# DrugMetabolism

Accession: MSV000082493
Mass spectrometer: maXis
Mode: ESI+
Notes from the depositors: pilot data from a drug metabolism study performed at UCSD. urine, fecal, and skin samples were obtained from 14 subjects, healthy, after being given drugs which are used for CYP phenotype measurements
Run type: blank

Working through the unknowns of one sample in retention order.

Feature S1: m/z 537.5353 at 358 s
537.536 Th / 100 "precursor", 282.279 Th / 74 "C18H36NO+", 299.306 Th / 57 "C18H39N2O+", 283.281 Th / 21, 281.298 Th / 20, 300.310 Th / 15, 489.807 Th / 12, 490.813 Th / 5, 279.123 Th / 4, 535.383 Th / 4, 311.306 Th / 4 "C19H39N2O+", 507.822 Th / 4, 519.535 Th / 4, 299.261 Th / 3, 111.119 Th / 3, 488.705 Th / 3, 229.089 Th / 3, 297.223 Th / 3, 255.031 Th / 3, 317.104 Th / 3, 376.238 Th / 3, 84.039 Th / 3
Interpretation: Tentatively N-[2-(hexadecanoylamino)ethyl]hexadecanamide, CCCCCCCCCCCCCCCC(=O)NCCNC(=O)CCCCCCCCCCCCCCC or a related isomer (C34H68N2O2, [M+H]+). This scan alone may not settle the call. Estimated probability 0.62.
Candidates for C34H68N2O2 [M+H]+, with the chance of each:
N-[2-(hexadecanoylamino)ethyl]hexadecanamide, CCCCCCCCCCCCCCCC(=O)NCCNC(=O)CCCCCCCCCCCCCCC 62%
something else 38%

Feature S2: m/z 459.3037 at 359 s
403.239 Th / 100 "C24H36O3P+ (loss of C4H8)", 347.174 Th / 90 "C20H28O3P+", 291.116 Th / 48 "C16H20O3P+", 459.309 Th / 47, 348.183 Th / 42, 404.244 Th / 22, 235.045 Th / 20, 173.078 Th / 14, 292.123 Th / 12, 395.966 Th / 11, 337.073 Th / 11, 236.063 Th / 10, 216.920 Th / 9, 383.182 Th / 9, 385.218 Th / 8, 265.872 Th / 8, 292.052 Th / 8, 405.246 Th / 8, 97.058 Th / 7, 123.044 Th / 7, 252.097 Th / 7, 325.020 Th / 7
Interpretation: Ion C28H44O3P+, likely [M+H]+ of C28H43O3P; structure open. Estimated probability 0.88.
Candidates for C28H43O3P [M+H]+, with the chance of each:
bis(2,4-ditert-butylphenyl) hydrogen phosphite, CC(C)(C)c1ccc(OP(O)Oc2ccc(C(C)(C)C)cc2C(C)(C)C)c(C(C)(C)C)c1 53%
bis(2,6-ditert-butylphenyl) hydrogen phosphite, CC(C)(C)c1cccc(C(C)(C)C)c1OP(O)Oc1c(C(C)(C)C)cccc1C(C)(C)C 3%
something else 44%

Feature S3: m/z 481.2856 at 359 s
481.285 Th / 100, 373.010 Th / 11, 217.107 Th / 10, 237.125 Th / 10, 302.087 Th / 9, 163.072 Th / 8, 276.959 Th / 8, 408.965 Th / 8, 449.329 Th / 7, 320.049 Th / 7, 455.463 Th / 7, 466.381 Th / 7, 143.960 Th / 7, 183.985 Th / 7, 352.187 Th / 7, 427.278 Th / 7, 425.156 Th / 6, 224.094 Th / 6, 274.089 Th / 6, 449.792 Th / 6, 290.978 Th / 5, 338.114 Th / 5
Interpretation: The ion is C28H43NaO3P+. Another ion of the same compound would help confirm this.

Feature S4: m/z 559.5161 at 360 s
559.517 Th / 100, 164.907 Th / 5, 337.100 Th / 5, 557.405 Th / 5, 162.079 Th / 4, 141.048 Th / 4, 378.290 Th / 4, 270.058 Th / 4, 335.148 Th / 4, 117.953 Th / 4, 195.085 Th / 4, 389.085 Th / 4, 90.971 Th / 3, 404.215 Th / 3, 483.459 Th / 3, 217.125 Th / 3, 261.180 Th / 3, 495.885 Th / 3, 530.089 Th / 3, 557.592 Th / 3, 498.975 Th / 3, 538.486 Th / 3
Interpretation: Ion formula probably C34H68N2NaO2+. Another ion of the same compound would help confirm this.

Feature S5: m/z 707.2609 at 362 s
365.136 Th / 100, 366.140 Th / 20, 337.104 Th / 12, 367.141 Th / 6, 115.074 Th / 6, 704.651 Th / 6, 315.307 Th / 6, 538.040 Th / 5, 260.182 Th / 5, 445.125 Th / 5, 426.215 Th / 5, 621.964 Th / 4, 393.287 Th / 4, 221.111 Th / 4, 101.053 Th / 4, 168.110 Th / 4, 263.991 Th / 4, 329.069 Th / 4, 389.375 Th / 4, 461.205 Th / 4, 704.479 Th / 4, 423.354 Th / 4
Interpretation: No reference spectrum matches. No confident formula.

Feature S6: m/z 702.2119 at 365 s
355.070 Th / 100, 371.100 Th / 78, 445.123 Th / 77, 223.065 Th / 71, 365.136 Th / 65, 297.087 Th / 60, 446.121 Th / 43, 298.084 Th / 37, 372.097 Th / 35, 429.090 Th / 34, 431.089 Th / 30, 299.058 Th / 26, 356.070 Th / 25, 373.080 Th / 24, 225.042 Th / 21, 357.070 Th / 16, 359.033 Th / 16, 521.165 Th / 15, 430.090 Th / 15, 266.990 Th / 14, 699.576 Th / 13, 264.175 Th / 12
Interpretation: Reads as siloxane background ion. This scan alone may not settle the call. Estimated probability 0.93.

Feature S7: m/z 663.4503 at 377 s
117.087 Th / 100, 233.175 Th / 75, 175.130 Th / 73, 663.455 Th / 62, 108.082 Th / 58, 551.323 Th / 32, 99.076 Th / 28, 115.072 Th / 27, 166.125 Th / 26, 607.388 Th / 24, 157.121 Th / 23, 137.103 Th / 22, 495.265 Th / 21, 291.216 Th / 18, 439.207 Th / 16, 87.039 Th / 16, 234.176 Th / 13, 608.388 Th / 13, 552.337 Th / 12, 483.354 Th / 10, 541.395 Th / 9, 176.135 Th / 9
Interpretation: The ion is C42H64O4P+. This scan alone may not settle the call. Much of the strong signal is not assigned to this ion.

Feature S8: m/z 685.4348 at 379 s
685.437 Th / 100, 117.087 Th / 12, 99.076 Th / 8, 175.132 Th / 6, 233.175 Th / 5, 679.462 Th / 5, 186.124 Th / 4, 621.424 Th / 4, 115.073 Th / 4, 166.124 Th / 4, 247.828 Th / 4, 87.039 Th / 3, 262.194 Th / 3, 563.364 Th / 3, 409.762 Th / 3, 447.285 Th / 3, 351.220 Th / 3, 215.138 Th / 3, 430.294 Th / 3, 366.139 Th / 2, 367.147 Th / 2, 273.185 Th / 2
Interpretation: The ion is C42H63NaO4P+. Another ion of the same compound would help confirm this.
